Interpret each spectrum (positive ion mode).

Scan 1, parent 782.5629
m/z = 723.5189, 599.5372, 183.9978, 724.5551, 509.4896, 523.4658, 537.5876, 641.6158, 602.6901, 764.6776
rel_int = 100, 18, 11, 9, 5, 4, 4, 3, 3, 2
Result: Tentative composition C42H82NNaO8P+. A better scan would help confirm this. RT = 4652 s

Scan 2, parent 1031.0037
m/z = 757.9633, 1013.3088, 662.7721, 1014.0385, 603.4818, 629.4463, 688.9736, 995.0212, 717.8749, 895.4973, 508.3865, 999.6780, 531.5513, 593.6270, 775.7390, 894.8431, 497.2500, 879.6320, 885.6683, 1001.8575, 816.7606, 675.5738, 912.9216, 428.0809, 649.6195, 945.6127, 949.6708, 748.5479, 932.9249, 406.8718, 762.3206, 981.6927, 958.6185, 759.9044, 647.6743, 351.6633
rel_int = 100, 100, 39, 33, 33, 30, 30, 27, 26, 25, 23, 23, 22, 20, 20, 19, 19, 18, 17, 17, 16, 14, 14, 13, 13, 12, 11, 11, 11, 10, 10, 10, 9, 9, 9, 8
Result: Tentative composition C67H132NO5+. A better scan would help confirm this. RT = 4635 s

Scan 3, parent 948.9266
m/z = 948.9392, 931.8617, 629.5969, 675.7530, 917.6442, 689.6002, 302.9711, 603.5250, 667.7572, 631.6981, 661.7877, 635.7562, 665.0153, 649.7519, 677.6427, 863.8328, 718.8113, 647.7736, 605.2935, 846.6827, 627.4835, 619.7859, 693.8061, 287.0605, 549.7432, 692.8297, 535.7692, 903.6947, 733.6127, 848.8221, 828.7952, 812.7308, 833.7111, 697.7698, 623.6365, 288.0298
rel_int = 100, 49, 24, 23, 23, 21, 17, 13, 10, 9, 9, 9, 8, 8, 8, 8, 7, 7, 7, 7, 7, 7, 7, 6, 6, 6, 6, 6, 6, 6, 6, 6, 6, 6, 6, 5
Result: Tentative composition C61H122NO5+. A better scan would help confirm this. RT = 4604 s

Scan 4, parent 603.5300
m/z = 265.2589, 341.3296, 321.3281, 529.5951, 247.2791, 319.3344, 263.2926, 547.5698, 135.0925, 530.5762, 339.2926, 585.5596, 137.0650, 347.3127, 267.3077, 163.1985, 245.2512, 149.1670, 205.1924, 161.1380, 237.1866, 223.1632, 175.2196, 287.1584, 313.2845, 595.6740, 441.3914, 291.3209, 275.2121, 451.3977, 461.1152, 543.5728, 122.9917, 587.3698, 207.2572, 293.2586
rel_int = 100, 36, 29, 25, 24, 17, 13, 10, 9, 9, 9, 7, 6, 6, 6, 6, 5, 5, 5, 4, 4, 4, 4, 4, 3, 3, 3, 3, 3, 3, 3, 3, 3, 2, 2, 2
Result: The ion is C39H71O4+. A better scan would help confirm this. Some main peaks are unassigned, so the spectrum may be mixed. RT = 4694 s

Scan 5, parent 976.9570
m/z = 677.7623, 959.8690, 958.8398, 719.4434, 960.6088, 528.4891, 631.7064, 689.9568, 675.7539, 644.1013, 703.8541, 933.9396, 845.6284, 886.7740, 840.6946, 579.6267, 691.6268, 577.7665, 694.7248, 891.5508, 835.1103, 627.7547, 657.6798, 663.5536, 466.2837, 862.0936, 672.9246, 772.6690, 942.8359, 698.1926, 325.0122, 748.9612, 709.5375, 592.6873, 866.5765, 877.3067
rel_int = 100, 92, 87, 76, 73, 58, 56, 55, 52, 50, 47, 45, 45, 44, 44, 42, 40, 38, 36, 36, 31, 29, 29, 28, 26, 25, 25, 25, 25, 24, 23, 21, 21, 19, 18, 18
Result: Tentative composition C63H126NO5+. A better scan would help confirm this. Some main peaks are unassigned, so the spectrum may be mixed. RT = 4612 s

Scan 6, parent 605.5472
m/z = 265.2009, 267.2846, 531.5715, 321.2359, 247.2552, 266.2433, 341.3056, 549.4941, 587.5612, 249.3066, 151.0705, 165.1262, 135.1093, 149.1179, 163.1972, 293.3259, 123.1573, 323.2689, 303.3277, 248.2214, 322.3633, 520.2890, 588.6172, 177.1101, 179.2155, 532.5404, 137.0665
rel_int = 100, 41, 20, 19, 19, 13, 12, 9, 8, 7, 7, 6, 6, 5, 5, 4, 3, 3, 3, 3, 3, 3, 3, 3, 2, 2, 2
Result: The ion is C39H73O4+. A better scan would help confirm this. RT = 4657 s

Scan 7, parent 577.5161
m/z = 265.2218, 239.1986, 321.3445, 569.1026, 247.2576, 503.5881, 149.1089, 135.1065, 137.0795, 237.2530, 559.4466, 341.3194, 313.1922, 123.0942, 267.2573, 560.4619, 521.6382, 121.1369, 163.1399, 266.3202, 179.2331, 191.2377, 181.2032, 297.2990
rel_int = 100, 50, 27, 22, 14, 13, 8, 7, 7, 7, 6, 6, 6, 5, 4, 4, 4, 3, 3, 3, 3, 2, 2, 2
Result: Tentative composition C37H69O4+. A better scan would help confirm this. RT = 4660 s

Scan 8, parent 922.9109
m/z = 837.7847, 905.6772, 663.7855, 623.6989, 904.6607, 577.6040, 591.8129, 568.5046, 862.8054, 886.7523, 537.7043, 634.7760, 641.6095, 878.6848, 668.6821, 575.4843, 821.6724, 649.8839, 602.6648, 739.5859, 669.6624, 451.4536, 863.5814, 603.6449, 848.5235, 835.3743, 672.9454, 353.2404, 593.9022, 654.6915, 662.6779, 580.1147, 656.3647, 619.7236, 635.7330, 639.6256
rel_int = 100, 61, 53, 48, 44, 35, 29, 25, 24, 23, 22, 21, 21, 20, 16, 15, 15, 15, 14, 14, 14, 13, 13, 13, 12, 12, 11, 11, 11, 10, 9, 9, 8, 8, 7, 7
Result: Tentative composition C59H120NO5+. A better scan would help confirm this. RT = 4613 s

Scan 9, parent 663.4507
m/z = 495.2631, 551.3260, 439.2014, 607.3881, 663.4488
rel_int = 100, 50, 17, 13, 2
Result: Likely Tris(2,4-di-tert-butylphenyl)phosphate, CC(C)(C)c1ccc(OP(=O)(Oc2ccc(C(C)(C)C)cc2C(C)(C)C)Oc2ccc(C(C)(C)C)cc2C(C)(C)C)c(C(C)(C)C)c1 or a close isomer (C42H63O4P, [M+H]+). Class: Organic phosphoric acids and derivatives. Estimated probability 0.75. RT = 4623 s.
Assigned peaks: 439.2014 = C26H32O4P+; 495.2631 = C30H40O4P+ (C12H24 lost); 551.3260 = C34H48O4P+ (C8H16 lost); 607.3881 = C38H56O4P+ (C4H8 lost); 663.4488 = C42H64O4P+ (precursor)
Chance of each structure for C42H63O4P [M+H]+: 43% Tris(2,4-di-tert-butylphenyl)phosphate, CC(C)(C)c1ccc(OP(=O)(Oc2ccc(C(C)(C)C)cc2C(C)(C)C)Oc2ccc(C(C)(C)C)cc2C(C)(C)C)c(C(C)(C)C)c1; 4% tris(3,5-ditert-butylphenyl) phosphate, CC(C)(C)c1cc(OP(=O)(Oc2cc(C(C)(C)C)cc(C(C)(C)C)c2)Oc2cc(C(C)(C)C)cc(C(C)(C)C)c2)cc(C(C)(C)C)c1; 53% something else

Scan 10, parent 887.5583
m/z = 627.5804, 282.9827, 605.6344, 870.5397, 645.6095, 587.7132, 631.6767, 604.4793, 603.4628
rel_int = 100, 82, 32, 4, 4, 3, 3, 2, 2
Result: Likely formula C45H85O13P ([M+Na]+, ion C45H85NaO13P+). Class: Glycerophospholipids. A better scan would help confirm this. Estimated probability 0.93. RT = 4638 s

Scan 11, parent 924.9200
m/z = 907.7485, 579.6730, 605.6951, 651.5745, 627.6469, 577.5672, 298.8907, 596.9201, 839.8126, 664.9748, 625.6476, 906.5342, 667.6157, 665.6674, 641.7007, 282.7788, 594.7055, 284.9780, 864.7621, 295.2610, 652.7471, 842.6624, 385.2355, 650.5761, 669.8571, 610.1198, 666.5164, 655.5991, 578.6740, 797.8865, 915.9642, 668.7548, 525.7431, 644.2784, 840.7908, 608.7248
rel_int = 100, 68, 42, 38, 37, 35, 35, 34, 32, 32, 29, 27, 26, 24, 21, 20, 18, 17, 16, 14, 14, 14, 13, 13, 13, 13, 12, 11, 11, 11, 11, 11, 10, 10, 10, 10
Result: Tentative composition C59H120NO5+. What was isolated is the M+2 isotope of that ion. RT = 4627 s

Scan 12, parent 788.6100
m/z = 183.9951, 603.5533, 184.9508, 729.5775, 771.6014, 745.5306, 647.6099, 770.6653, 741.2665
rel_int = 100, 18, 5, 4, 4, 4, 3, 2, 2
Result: Tentative composition C44H87NO8P+. A better scan would help confirm this. RT = 4696 s

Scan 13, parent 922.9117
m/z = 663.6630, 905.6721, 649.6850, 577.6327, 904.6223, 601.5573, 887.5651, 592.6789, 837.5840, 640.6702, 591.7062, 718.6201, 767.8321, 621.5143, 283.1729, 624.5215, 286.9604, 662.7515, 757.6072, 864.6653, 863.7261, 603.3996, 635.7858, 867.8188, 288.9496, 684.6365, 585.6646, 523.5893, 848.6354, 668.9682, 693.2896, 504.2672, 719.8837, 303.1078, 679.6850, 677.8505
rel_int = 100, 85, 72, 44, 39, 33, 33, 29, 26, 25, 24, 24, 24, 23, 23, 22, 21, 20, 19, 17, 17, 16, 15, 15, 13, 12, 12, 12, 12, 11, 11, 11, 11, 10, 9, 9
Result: Tentative composition C59H120NO5+. RT = 4675 s

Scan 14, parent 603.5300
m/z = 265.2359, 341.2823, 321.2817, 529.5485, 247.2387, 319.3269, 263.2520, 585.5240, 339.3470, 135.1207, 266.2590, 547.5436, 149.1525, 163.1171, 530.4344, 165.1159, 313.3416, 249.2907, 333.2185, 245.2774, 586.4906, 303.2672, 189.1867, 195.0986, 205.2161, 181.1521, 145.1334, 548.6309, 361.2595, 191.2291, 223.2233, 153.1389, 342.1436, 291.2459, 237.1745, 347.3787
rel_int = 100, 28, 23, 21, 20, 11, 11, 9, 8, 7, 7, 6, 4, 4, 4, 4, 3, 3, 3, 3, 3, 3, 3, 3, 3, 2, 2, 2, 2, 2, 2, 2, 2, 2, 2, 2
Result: The ion is C39H71O4+. A better scan would help confirm this. Some main peaks are unassigned, so the spectrum may be mixed. RT = 4631 s

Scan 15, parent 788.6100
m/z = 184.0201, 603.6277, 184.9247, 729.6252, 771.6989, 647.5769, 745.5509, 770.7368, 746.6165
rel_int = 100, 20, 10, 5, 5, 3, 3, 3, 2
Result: Tentative composition C44H87NO8P+. A better scan would help confirm this. RT = 4633 s

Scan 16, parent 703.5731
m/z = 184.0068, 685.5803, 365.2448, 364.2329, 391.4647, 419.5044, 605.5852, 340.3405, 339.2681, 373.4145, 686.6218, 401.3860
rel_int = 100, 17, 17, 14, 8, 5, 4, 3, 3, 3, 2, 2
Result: Tentative composition C39H80N2O6P+. A better scan would help confirm this. RT = 4647 s

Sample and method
Organism: Homo sapiens
MS platform: LTQ Orbitrap Velos
Study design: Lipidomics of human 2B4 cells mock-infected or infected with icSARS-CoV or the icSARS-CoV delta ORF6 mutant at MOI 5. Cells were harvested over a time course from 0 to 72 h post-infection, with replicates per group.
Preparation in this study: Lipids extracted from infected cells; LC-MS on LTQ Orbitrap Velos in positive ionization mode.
Material: cells
Dose: MOI 5
Time: 72 h post-infection
Treatment: mock infection
Strain: 2B4
Method: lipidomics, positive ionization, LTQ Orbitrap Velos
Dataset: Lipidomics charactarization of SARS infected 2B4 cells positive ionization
